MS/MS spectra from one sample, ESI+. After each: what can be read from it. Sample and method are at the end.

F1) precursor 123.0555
> 20 %:
123.055 [precursor]	80.050 [C5H6N+ (loss of HNCO)]
≤ 20 %:
78.034 [C5H4N+ (loss of CH3NO)]	96.046 [C5H6NO+ (loss of HCN)]	81.052	82.065	105.068	106.027	108.010	79.975
Assignment: [M+H]+ of C6H6N2O, probably Nicotinamide, NC(=O)c1cccnc1. Class: Pyridines and derivatives. (p = 0.89). RT 4.6 min.
Possible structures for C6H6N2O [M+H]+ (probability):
- 0.89 Nicotinamide, NC(=O)c1cccnc1
- 0.11 other

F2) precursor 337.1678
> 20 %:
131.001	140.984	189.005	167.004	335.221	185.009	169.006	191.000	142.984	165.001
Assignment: Reads as metal adduct ion. A better scan would help confirm this. (p = 0.57). RT 4.1 min.

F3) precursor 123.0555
> 20 %:
123.056 [precursor]	80.049 [C5H6N+ (loss of HNCO)]
≤ 20 %:
78.034 [C5H4N+ (loss of CH3NO)]	96.043 [C5H6NO+ (loss of HCN)]	83.060	106.029 [C6H4NO+ (loss of NH3)]	79.040
Assignment: [M+H]+ of C6H6N2O, probably Nicotinamide, NC(=O)c1cccnc1. Class: Pyridines and derivatives. (p = 0.90). RT 4.9 min.
Possible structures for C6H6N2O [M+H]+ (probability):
- 0.90 Nicotinamide, NC(=O)c1cccnc1
- 0.10 other

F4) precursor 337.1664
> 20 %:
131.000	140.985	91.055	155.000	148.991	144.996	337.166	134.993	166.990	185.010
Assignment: Reads as metal adduct ion. A better scan would help confirm this. (p = 0.55). RT 4.1 min.

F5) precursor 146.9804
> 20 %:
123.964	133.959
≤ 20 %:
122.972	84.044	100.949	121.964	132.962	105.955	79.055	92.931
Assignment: Reads as inorganic or metal-containing ion. (p = 0.80). RT 4.8 min.

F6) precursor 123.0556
> 20 %:
123.056 [precursor]	80.050 [C5H6N+ (loss of HNCO)]	78.035 [C5H4N+ (loss of CH3NO)]
≤ 20 %:
96.044 [C5H6NO+ (loss of HCN)]	106.030 [C6H4NO+ (loss of NH3)]	81.051
Assignment: [M+H]+ of C6H6N2O, probably Nicotinamide, NC(=O)c1cccnc1. (p = 0.90). RT 4.6 min.
Possible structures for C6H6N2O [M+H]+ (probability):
- 0.90 Nicotinamide, NC(=O)c1cccnc1
- 0.10 other

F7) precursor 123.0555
> 20 %:
123.055 [precursor]	80.050 [C5H6N+ (loss of HNCO)]
≤ 20 %:
78.034 [C5H4N+ (loss of CH3NO)]	96.044 [C5H6NO+ (loss of HCN)]	106.030 [C6H4NO+ (loss of NH3)]	83.060	105.045	81.051	94.912
Assignment: [M+H]+ of C6H6N2O, probably Nicotinamide, NC(=O)c1cccnc1. Class: Pyridines and derivatives. (p = 0.90). RT 4.8 min.
Possible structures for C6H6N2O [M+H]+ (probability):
- 0.90 Nicotinamide, NC(=O)c1cccnc1
- 0.10 other

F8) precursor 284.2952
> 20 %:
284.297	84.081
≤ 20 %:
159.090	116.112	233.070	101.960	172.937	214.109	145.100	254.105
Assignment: Composition C18H38NO+; not identified further. Much of the strong signal is not assigned to this ion. RT 4.5 min.

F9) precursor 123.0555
> 20 %:
123.055 [precursor]	80.049 [C5H6N+ (loss of HNCO)]
≤ 20 %:
96.044 [C5H6NO+ (loss of HCN)]	78.034 [C5H4N+ (loss of CH3NO)]	83.061	81.054	80.071
Assignment: [M+H]+ of C6H6N2O, probably Nicotinamide, NC(=O)c1cccnc1. Class: Pyridines and derivatives. (p = 0.90). RT 4.5 min.
Possible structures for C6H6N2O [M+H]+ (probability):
- 0.90 Nicotinamide, NC(=O)c1cccnc1
- 0.10 other

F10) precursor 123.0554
> 20 %:
123.056 [precursor]	80.050 [C5H6N+ (loss of HNCO)]
≤ 20 %:
96.044 [C5H6NO+ (loss of HCN)]	78.035 [C5H4N+ (loss of CH3NO)]	106.028 [C6H4NO+ (loss of NH3)]	82.057	79.042	105.068	83.061
Assignment: [M+H]+ of C6H6N2O, probably Nicotinamide, NC(=O)c1cccnc1. (p = 0.90). RT 4.6 min.
Possible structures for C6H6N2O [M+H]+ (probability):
- 0.90 Nicotinamide, NC(=O)c1cccnc1
- 0.10 other

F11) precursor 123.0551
> 20 %:
123.055 [precursor]	80.050 [C5H6N+ (loss of HNCO)]
≤ 20 %:
96.044 [C5H6NO+ (loss of HCN)]	78.033 [C5H4N+ (loss of CH3NO)]	81.053	79.042	81.010	97.045	93.056	92.056
Assignment: [M+H]+ of C6H6N2O, probably Nicotinamide, NC(=O)c1cccnc1. Class: Pyridines and derivatives. (p = 0.78). RT 4.5 min.
Possible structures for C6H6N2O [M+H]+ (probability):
- 0.78 Nicotinamide, NC(=O)c1cccnc1
- 0.22 other

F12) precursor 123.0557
> 20 %:
123.055 [precursor]	80.050 [C5H6N+ (loss of HNCO)]
≤ 20 %:
96.045 [C5H6NO+ (loss of HCN)]	78.034 [C5H4N+ (loss of CH3NO)]	81.052	83.060
Assignment: [M+H]+ of C6H6N2O, probably Nicotinamide, NC(=O)c1cccnc1. Class: Pyridines and derivatives. (p = 0.90). RT 4.8 min.
Possible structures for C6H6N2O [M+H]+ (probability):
- 0.90 Nicotinamide, NC(=O)c1cccnc1
- 0.10 other

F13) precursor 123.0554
> 20 %:
123.056 [precursor]	80.049 [C5H6N+ (loss of HNCO)]
≤ 20 %:
96.045 [C5H6NO+ (loss of HCN)]	78.034 [C5H4N+ (loss of CH3NO)]	106.027 [C6H4NO+ (loss of NH3)]	81.052	107.030	97.043	79.039
Assignment: [M+H]+ of C6H6N2O, probably Nicotinamide, NC(=O)c1cccnc1. Class: Pyridines and derivatives. (p = 0.90). RT 4.1 min.
Possible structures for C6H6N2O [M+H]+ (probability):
- 0.90 Nicotinamide, NC(=O)c1cccnc1
- 0.10 other

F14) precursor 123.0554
> 20 %:
123.055 [precursor]	80.050 [C5H6N+ (loss of HNCO)]
≤ 20 %:
78.033 [C5H4N+ (loss of CH3NO)]	96.045 [C5H6NO+ (loss of HCN)]	106.029 [C6H4NO+ (loss of NH3)]	95.059 [C5H7N2+ (loss of CO)]	83.060	79.054
Assignment: [M+H]+ of C6H6N2O, probably Nicotinamide, NC(=O)c1cccnc1. Class: Pyridines and derivatives. (p = 0.90). RT 4.2 min.
Possible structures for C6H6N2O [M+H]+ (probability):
- 0.90 Nicotinamide, NC(=O)c1cccnc1
- 0.10 other

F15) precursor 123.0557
> 20 %:
123.056 [precursor]	80.050 [C5H6N+ (loss of HNCO)]
≤ 20 %:
78.033 [C5H4N+ (loss of CH3NO)]	96.043 [C5H6NO+ (loss of HCN)]	83.061	95.060 [C5H7N2+ (loss of CO)]	81.055	106.026	107.060	83.041
Assignment: [M+H]+ of C6H6N2O, probably Nicotinamide, NC(=O)c1cccnc1. Class: Pyridines and derivatives. (p = 0.89). RT 4.9 min.
Possible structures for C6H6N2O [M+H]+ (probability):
- 0.89 Nicotinamide, NC(=O)c1cccnc1
- 0.11 other

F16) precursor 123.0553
> 20 %:
123.056 [precursor]	80.050 [C5H6N+ (loss of HNCO)]
≤ 20 %:
96.044 [C5H6NO+ (loss of HCN)]	78.034 [C5H4N+ (loss of CH3NO)]	83.062	81.051	106.027	95.060
Assignment: [M+H]+ of C6H6N2O, probably Nicotinamide, NC(=O)c1cccnc1. (p = 0.90). RT 4.7 min.
Possible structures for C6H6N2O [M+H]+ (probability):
- 0.90 Nicotinamide, NC(=O)c1cccnc1
- 0.10 other

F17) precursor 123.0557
> 20 %:
123.055 [precursor]	80.050 [C5H6N+ (loss of HNCO)]
≤ 20 %:
78.033 [C5H4N+ (loss of CH3NO)]	96.044 [C5H6NO+ (loss of HCN)]	106.028 [C6H4NO+ (loss of NH3)]	95.864	116.972	95.060
Assignment: [M+H]+ of C6H6N2O, probably Nicotinamide, NC(=O)c1cccnc1. Class: Pyridines and derivatives. (p = 0.90). RT 4.7 min.
Possible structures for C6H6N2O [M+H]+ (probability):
- 0.90 Nicotinamide, NC(=O)c1cccnc1
- 0.10 other

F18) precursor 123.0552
> 20 %:
123.055 [precursor]	80.049 [C5H6N+ (loss of HNCO)]
≤ 20 %:
78.034 [C5H4N+ (loss of CH3NO)]	96.045 [C5H6NO+ (loss of HCN)]	81.053	106.027 [C6H4NO+ (loss of NH3)]	105.044 [C6H5N2+ (loss of H2O)]	101.949	95.060
Assignment: [M+H]+ of C6H6N2O, probably Nicotinamide, NC(=O)c1cccnc1. Class: Pyridines and derivatives. (p = 0.90). RT 4.1 min.
Possible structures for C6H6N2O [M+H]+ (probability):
- 0.90 Nicotinamide, NC(=O)c1cccnc1
- 0.10 other

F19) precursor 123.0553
> 20 %:
123.056 [precursor]	80.049 [C5H6N+ (loss of HNCO)]
≤ 20 %:
78.035 [C5H4N+ (loss of CH3NO)]	106.031	96.043 [C5H6NO+ (loss of HCN)]	110.942
Assignment: [M+H]+ of C6H6N2O, probably Nicotinamide, NC(=O)c1cccnc1. Class: Pyridines and derivatives. (p = 0.89). RT 4.5 min.
Possible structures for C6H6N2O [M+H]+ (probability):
- 0.89 Nicotinamide, NC(=O)c1cccnc1
- 0.11 other

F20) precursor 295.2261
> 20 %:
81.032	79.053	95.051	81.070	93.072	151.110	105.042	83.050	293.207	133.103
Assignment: Composition C18H31O3+; not identified further. RT 4.1 min.

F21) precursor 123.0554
> 20 %:
123.056 [precursor]	80.050 [C5H6N+ (loss of HNCO)]
≤ 20 %:
78.034 [C5H4N+ (loss of CH3NO)]	96.044 [C5H6NO+ (loss of HCN)]	81.054	106.029	105.068	95.062	79.041	84.057
Assignment: [M+H]+ of C6H6N2O, probably Nicotinamide, NC(=O)c1cccnc1. (p = 0.90). RT 4.7 min.
Possible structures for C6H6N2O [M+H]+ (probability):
- 0.90 Nicotinamide, NC(=O)c1cccnc1
- 0.10 other

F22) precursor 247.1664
> 20 %:
124.087 [C6H10N3+ (loss of C6H9N3)]
≤ 20 %:
107.063	148.084	83.059 [C4H7N2+ (loss of C8H12N4)]	187.096	125.088	202.093	135.091 [C8H11N2+ (loss of C4H8N4)]	188.142	211.116
Assignment: Composition C12H19N6+; not identified further. A better scan would help confirm this. (p = 0.97). RT 4.9 min.

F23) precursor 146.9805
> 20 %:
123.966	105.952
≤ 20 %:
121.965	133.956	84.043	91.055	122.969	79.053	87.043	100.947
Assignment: Reads as inorganic or metal-containing ion. (p = 0.80). RT 4.3 min.

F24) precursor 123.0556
> 20 %:
123.056 [precursor]	80.050 [C5H6N+ (loss of HNCO)]
≤ 20 %:
78.033 [C5H4N+ (loss of CH3NO)]	96.044 [C5H6NO+ (loss of HCN)]	83.060	81.054	98.949
Assignment: [M+H]+ of C6H6N2O, probably Nicotinamide, NC(=O)c1cccnc1. Class: Pyridines and derivatives. (p = 0.89). RT 4.9 min.
Possible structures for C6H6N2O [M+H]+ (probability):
- 0.89 Nicotinamide, NC(=O)c1cccnc1
- 0.11 other

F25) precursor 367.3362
> 20 %:
105.070 [C8H9+]	131.086 [C10H11+]	93.069 [C7H9+]	159.119 [C12H15+]	81.068	79.055 [C6H7+]	91.053 [C7H7+]	117.070 [C9H9+]	145.102 [C11H13+]	133.098
Assignment: Ion formula probably C27H43+. Class: Steroids and steroid derivatives. (p = 0.83). RT 4.3 min.
Possible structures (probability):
- 0.05 CC(C)CCCC(C)C1CC=C2C3=C(CCC21C)C1(C)CC=CCC1CC3 as [M+H]+
- 0.04 CC(C)=CCCC(C)C1CC=C2C3=C(CCC21C)C1(C)CCCCC1CC3 as [M+H]+
- 0.04 4beta-hydroxy-cholesterol (LMST01010014), CC(C)CCCC(C)C1CCC2C3CC=C4C(O)C(O)CCC4(C)C3CCC12C as [M+H-2H2O]+
- 0.87 other

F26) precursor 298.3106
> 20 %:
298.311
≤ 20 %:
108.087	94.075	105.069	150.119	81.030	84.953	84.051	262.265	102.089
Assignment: Ion formula probably C19H40NO+. A better scan would help confirm this. RT 4.5 min.

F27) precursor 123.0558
> 20 %:
123.056 [precursor]	80.050 [C5H6N+ (loss of HNCO)]
≤ 20 %:
96.045 [C5H6NO+ (loss of HCN)]	78.035 [C5H4N+ (loss of CH3NO)]	106.028 [C6H4NO+ (loss of NH3)]	81.052	105.048	80.943	95.059	98.950
Assignment: [M+H]+ of C6H6N2O, probably Nicotinamide, NC(=O)c1cccnc1. Class: Pyridines and derivatives. (p = 0.90). RT 4.8 min.
Possible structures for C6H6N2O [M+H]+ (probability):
- 0.90 Nicotinamide, NC(=O)c1cccnc1
- 0.10 other

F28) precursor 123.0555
> 20 %:
123.055 [precursor]	80.050 [C5H6N+ (loss of HNCO)]
≤ 20 %:
96.044 [C5H6NO+ (loss of HCN)]	78.034 [C5H4N+ (loss of CH3NO)]	106.029 [C6H4NO+ (loss of NH3)]	83.060	80.939
Assignment: [M+H]+ of C6H6N2O, probably Nicotinamide, NC(=O)c1cccnc1. Class: Pyridines and derivatives. (p = 0.90). RT 4.8 min.
Possible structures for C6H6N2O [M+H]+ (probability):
- 0.90 Nicotinamide, NC(=O)c1cccnc1
- 0.10 other

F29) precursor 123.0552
> 20 %:
123.055 [precursor]	80.050 [C5H6N+ (loss of HNCO)]	96.043 [C5H6NO+ (loss of HCN)]
≤ 20 %:
78.034 [C5H4N+ (loss of CH3NO)]	79.037	106.027	108.963	103.057	81.048	80.932
Assignment: [M+H]+ of C6H6N2O, probably Nicotinamide, NC(=O)c1cccnc1. Class: Pyridines and derivatives. (p = 0.89). RT 4.2 min.
Possible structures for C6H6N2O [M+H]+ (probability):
- 0.89 Nicotinamide, NC(=O)c1cccnc1
- 0.11 other

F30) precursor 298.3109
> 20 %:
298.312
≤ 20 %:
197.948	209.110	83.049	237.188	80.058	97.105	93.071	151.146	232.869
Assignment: Ion formula probably C19H40NO+. A better scan would help confirm this. RT 4.5 min.

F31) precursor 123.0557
> 20 %:
123.056 [precursor]	80.049 [C5H6N+ (loss of HNCO)]
≤ 20 %:
78.034 [C5H4N+ (loss of CH3NO)]	96.045 [C5H6NO+ (loss of HCN)]	106.030 [C6H4NO+ (loss of NH3)]	83.060	81.055	82.065	84.051	121.043
Assignment: [M+H]+ of C6H6N2O, probably Nicotinamide, NC(=O)c1cccnc1. Class: Pyridines and derivatives. (p = 0.89). RT 4.9 min.
Possible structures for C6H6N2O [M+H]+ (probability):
- 0.89 Nicotinamide, NC(=O)c1cccnc1
- 0.11 other

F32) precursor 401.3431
> 20 %:
401.342 [precursor]	95.084 [C7H11+]	81.069 [C6H9+]	175.113 [C12H15O+]
≤ 20 %:
105.072	107.048 [C7H7O+]	161.133 [C12H17+]	91.054 [C7H7+]	107.087 [C8H11+]	383.331 [C27H43O+ (loss of H2O)]
Assignment: Ion C27H45O2+, likely [M+H]+ of C27H44O2; structure open. Class: Steroids and steroid derivatives. (p = 0.89). RT 4.3 min.
Possible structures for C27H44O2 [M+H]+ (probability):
- 0.39 7-Oxocholesterol, CC(C)CCCC(C)C1CCC2C3C(=O)C=C4CC(O)CCC4(C)C3CCC12C
- 0.10 7-Dehydrocholesterol 5,6-oxide, CC(C)CCCC(C)C1CCC2C3=CC4OC45CC(O)CCC5(C)C3CCC21C
- 0.09 C=C1CC(O)C(O)CC1=CC=C1CCCC2(C)C1CCC2C(C)CCCC(C)C
- 0.05 CCC(CCC(C)C1CCC2C1CCC1C3CCC(O)CC3=CC(=O)C12)C(C)C
- 0.05 5.alpha.Cholest-7-ene-3.beta.ol-6-one, CC(C)CCCC(C)C1CCC2C3=CC(=O)C4CC(O)CCC4(C)C3CCC21C
- 0.32 other

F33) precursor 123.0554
> 20 %:
123.055 [precursor]	80.049 [C5H6N+ (loss of HNCO)]
≤ 20 %:
96.044 [C5H6NO+ (loss of HCN)]	78.035 [C5H4N+ (loss of CH3NO)]	83.058	119.958	79.040
Assignment: [M+H]+ of C6H6N2O, probably Nicotinamide, NC(=O)c1cccnc1. (p = 0.90). RT 4.4 min.
Possible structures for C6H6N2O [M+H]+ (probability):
- 0.90 Nicotinamide, NC(=O)c1cccnc1
- 0.10 other

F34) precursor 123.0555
> 20 %:
123.055 [precursor]	80.050 [C5H6N+ (loss of HNCO)]
≤ 20 %:
96.044 [C5H6NO+ (loss of HCN)]	78.035 [C5H4N+ (loss of CH3NO)]	106.027 [C6H4NO+ (loss of NH3)]
Assignment: [M+H]+ of C6H6N2O, probably Nicotinamide, NC(=O)c1cccnc1. Class: Pyridines and derivatives. (p = 0.89). RT 4.9 min.
Possible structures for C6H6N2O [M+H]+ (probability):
- 0.89 Nicotinamide, NC(=O)c1cccnc1
- 0.11 other

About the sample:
Source: Mus musculus
Mass spectrometer: maXis
Material: heart tissue
Health: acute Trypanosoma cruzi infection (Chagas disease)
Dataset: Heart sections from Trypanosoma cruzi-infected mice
